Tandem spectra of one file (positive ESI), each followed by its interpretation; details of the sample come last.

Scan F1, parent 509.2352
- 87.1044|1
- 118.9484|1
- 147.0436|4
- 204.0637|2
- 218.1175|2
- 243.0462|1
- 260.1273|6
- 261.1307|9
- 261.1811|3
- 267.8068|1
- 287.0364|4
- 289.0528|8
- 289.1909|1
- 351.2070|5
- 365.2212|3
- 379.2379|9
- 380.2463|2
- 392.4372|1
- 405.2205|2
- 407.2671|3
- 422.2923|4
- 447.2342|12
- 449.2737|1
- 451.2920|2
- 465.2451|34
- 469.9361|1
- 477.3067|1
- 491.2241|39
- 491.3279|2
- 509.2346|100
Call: Mass differences fit CO2 to 465.2451. Likely formula C24H38O10 ([M+Na]+, ion C24H38NaO10+). Estimated probability 0.71. RT 6.2 min.

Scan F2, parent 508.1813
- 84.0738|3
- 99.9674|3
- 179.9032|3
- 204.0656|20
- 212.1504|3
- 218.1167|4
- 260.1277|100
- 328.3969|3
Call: Ion formula probably C24H30NO11+. A better scan would help confirm this. Estimated probability 0.81. RT 6.2 min.

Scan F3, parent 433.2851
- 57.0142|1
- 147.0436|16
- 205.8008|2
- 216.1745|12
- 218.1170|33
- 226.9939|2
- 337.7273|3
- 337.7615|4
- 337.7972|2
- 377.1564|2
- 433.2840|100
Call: Ion formula probably C28H37N2O2+. Estimated probability 0.53. RT 6.2 min.

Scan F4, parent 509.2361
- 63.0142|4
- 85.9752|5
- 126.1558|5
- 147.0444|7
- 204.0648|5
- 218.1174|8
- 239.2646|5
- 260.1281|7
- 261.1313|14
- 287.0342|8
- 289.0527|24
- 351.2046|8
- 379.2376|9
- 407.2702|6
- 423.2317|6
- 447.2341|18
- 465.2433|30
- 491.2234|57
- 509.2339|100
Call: Ion formula probably C24H38NaO10+. A better scan would help confirm this. RT 6.2 min.

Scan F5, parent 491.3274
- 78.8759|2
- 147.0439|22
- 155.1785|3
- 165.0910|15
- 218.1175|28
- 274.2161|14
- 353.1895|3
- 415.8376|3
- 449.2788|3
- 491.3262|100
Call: Candidate ion formulas, none certain: C31H43N2O3+ 0.15. RT 6.2 min.

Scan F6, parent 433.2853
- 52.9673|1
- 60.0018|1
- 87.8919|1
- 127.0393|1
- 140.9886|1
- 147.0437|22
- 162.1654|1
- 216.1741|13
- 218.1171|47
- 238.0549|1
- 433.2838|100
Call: Ion formula probably C28H37N2O2+. Estimated probability 0.53. RT 6.2 min.

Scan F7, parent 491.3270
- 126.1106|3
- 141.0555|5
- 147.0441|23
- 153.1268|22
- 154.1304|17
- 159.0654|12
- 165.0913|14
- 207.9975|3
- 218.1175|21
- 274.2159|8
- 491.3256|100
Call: Low-mass fragments fit 165.0913 C10H13O2+, 159.0654 C7H11O4+. RT 6.2 min.

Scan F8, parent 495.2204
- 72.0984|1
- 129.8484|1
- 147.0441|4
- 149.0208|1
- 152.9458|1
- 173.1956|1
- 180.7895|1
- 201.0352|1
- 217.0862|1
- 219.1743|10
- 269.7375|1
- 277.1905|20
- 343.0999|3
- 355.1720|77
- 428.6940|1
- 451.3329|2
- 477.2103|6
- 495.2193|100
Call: Ion formula probably C23H36NaO10+. A better scan would help confirm this. Estimated probability 0.70. RT 6.2 min.

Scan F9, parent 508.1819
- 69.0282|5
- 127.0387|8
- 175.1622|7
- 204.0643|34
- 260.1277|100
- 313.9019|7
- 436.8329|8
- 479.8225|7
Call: Ion formula probably C24H30NO11+. A better scan would help confirm this. Estimated probability 0.71. RT 6.2 min.

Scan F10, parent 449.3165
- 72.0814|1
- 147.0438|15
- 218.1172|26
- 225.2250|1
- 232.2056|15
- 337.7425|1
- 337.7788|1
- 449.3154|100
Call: Candidate ion formulas, none certain: C29H41N2O2+ 0.71. If right, neutral C29H40N2O2, [M+H]+. RT 6.2 min.

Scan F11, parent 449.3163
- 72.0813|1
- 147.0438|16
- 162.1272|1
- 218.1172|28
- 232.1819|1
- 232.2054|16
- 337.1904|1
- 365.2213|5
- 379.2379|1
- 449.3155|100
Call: Candidate ion formulas, none certain: C29H41N2O2+ 0.41. RT 6.3 min.

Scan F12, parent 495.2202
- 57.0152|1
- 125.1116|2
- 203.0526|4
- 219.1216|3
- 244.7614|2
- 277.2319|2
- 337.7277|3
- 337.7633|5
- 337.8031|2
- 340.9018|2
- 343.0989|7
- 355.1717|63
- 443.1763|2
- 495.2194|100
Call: Ion formula probably C23H36NaO10+. A better scan would help confirm this. RT 6.3 min.

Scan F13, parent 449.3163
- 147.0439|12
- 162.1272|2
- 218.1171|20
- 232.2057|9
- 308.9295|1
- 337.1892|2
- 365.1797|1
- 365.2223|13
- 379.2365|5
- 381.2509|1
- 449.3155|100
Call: Candidate ion formulas, none certain: C29H41N2O2+ 0.59. If right, neutral C29H40N2O2, [M+H]+. RT 6.3 min.

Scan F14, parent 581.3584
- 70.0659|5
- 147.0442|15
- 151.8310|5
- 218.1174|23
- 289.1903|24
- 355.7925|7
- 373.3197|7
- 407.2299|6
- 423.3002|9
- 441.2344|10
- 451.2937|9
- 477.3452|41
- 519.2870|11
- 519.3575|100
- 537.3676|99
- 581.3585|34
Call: Candidate ion formulas, none certain: C34H49N2O6+ 0.26. RT 6.3 min.

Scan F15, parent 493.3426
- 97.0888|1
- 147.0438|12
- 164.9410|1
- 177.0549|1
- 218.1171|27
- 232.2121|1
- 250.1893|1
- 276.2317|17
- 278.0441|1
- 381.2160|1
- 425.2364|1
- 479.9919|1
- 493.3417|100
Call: Ion formula probably C31H45N2O3+. Estimated probability 0.54. RT 6.3 min.

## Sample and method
Sample origin: Citrus limonia
Acquired on: Orbitrap Fusion
Study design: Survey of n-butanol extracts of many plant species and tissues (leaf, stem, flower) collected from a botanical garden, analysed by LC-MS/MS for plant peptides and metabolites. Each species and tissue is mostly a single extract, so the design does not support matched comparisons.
Setting: botanical garden, adult live plants
Material: stem
Study: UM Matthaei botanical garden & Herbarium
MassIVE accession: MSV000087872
